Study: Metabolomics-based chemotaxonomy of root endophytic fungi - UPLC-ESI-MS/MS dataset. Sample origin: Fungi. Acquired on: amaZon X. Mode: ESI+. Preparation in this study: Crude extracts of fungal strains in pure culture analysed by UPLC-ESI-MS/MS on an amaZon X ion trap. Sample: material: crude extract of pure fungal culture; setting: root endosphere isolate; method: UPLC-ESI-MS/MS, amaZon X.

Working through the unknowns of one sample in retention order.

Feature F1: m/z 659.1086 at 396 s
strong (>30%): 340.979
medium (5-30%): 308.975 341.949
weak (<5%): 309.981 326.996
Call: Likely inorganic or metal-containing ion. (p = 0.65)

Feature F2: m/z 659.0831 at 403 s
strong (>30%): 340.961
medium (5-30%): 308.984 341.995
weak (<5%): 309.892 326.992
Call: Likely inorganic or metal-containing ion. (p = 0.65)
